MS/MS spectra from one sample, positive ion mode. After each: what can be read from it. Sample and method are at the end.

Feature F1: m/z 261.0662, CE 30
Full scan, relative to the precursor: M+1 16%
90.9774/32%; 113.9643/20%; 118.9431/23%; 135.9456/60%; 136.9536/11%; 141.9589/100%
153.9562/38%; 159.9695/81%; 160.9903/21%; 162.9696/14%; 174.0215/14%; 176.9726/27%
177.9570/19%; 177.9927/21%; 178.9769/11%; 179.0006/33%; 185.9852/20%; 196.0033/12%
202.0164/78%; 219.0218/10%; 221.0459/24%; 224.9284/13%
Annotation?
Likely iron adduct ion: FeC9H19NO4+. Confidence 0.83. Eluted at 367 s.

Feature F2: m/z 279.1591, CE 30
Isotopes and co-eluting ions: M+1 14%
57.0708/9% <C4H9+>; 149.0236/100% <C8H5O3+>; 150.0270/8%; 191.0705/7% <C11H11O3+ (C5H12O lost)>; 209.0810/11% <C11H13O4+ (C5H10 lost)>
Which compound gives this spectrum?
Ion C16H23O4+, likely [M+H]+ of C16H22O4; structure open. Likely class: Benzene and substituted derivatives. A better scan would help confirm this. Confidence 0.93. Eluted at 368 s.
Ranked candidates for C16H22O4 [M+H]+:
- Dibutyl phthalate, CCCCOC(=O)c1ccccc1C(=O)OCCCC 0.30
- Diisobutyl phthalate, CC(C)COC(=O)c1ccccc1C(=O)OCC(C)C 0.08
- other 0.62

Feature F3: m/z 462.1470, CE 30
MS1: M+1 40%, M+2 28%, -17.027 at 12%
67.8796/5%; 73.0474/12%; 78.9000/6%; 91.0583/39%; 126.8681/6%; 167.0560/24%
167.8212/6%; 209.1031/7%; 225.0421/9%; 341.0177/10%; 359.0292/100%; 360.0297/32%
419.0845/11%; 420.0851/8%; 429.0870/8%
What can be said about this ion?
Likely siloxane background ion. Confidence 0.95. Eluted at 370 s.

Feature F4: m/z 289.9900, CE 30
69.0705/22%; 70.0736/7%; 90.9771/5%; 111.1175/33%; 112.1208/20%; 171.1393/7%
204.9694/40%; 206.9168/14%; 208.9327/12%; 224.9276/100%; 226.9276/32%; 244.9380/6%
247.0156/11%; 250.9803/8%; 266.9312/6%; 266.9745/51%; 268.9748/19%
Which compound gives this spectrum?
Likely inorganic or metal-containing ion. Confidence 0.80. Eluted at 372 s.

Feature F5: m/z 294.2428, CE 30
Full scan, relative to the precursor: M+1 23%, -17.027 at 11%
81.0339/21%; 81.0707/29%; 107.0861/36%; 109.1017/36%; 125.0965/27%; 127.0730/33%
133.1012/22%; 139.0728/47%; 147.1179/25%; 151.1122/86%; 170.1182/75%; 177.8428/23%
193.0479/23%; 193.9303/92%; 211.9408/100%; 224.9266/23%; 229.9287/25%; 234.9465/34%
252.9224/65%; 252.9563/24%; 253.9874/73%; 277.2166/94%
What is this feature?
Ion formula probably C18H32NO2+. Some main peaks are unassigned, so the spectrum may be mixed. Eluted at 374 s.

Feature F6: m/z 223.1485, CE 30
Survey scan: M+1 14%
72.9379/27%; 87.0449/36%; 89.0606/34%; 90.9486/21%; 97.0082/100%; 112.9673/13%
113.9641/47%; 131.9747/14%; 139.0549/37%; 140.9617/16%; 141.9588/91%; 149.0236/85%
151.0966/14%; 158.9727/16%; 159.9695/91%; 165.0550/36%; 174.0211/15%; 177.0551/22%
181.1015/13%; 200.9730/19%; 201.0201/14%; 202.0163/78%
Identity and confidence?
Losses from the precursor: C3H6 to 181.1015. Eluted at 374 s.

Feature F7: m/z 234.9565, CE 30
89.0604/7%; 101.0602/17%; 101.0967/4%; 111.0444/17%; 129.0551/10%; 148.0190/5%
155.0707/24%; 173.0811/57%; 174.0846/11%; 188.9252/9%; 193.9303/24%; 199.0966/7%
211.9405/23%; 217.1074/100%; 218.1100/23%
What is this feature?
Unknown. Eluted at 382 s.

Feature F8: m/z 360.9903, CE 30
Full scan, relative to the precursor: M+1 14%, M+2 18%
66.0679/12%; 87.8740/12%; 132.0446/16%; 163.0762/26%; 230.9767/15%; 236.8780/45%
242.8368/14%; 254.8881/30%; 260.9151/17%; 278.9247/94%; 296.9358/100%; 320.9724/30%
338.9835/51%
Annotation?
Likely inorganic or metal-containing ion. Confidence 0.80. Eluted at 382 s.

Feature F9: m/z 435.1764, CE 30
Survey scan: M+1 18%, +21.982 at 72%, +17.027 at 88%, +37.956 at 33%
57.0343/32% <C3H5O+>; 66.9962/9%; 75.0449/81% <C3H7O2+>; 77.0174/9%; 78.9292/9%; 93.0554/100% <C3H9O3+>
106.0658/21% <C7H8N+>; 132.0446/65% <C8H6NO+>; 150.0546/16% <C8H8NO2+>; 225.1033/12% <C14H13N2O+>; 235.0389/11%; 352.8506/16%
386.7637/12%
Best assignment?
Ion formula probably C21H27N2O8+. Confidence 0.63. Eluted at 389 s.
Ranked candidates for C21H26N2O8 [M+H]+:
- O=C(Nc1ccc(Cc2ccc(NC(=O)OCC(O)CO)cc2)cc1)OCC(O)CO (in silico) 0.18
- other 0.82

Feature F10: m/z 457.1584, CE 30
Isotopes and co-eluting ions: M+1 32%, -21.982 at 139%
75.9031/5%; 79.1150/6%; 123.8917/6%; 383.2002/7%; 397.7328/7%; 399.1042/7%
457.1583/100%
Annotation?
The ion is C21H26N2NaO8+. This ion alone may not settle the call. Eluted at 389 s.

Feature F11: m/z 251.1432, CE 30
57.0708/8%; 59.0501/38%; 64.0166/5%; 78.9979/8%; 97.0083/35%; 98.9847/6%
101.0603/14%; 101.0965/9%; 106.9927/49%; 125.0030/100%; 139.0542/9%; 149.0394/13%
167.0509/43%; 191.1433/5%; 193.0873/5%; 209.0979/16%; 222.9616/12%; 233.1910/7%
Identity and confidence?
No annotation. The spectrum may be mixed. Eluted at 399 s.

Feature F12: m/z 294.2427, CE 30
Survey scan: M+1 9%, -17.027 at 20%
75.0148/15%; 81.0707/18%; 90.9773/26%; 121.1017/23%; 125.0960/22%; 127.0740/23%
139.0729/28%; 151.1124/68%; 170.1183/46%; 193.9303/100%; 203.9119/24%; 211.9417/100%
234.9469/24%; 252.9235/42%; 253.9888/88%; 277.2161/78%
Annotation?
Ion formula probably C18H32NO2+. Some main peaks are unassigned, so the spectrum may be mixed. Eluted at 406 s.

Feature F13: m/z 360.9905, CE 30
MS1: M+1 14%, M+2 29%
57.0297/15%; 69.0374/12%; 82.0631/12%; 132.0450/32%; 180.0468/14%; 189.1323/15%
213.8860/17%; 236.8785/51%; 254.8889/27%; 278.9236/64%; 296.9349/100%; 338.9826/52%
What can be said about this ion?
Likely inorganic or metal-containing ion. Confidence 0.80. Eluted at 406 s.

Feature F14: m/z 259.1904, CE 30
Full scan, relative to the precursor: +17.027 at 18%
57.0708/25% <C4H9+>; 83.0498/6% <C5H7O+>; 101.0604/47% <C5H9O2+>; 109.1016/7% <C8H13+>; 111.0446/48% <C6H7O2+>; 113.0600/10% <C6H9O2+>
129.0550/87% <C6H9O3+>; 139.9641/9%; 147.0654/56% <C6H11O4+>; 148.0687/5%; 156.9753/10%; 171.1012/8% <C9H15O3+ (C5H12O lost)>
172.9532/11%; 174.9852/100%; 175.9846/7%; 184.9694/7%; 185.1180/15% <C10H17O3+ (C4H10O lost)>; 189.1123/7% <C9H17O4+ (C5H10 lost)>
208.9549/6%; 217.0321/33%; 220.9915/5%; 245.1759/9% <C13H25O4+ (CH2 lost)>
Annotation?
Tentatively dibutyladipate, CCCCOC(=O)CCCCC(=O)OCCCC (C14H26O4, [M+H]+). Likely class: Fatty Acyls. Confidence 0.53. Eluted at 409 s.
Ranked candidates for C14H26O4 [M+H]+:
- dibutyladipate, CCCCOC(=O)CCCCC(=O)OCCCC 0.53
- Diisobutyl adipate, CC(C)COC(=O)CCCCC(=O)OCC(C)C 0.19
- other 0.28

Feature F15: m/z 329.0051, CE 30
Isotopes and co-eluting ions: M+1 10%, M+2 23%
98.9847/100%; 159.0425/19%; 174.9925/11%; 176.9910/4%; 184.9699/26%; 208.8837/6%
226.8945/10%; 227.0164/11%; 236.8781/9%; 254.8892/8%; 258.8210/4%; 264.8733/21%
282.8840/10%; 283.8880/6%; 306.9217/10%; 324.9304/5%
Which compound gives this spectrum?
Likely inorganic or metal-containing ion. A better scan would help confirm this. Confidence 0.78. Eluted at 411 s.

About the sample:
Study organism: Reticulitermes speratus
Mass spectrometer: Q Exactive
Sample: tissue: Worker midgut content; organism: Reticulitermes speratus; isolate: WMC_MT548
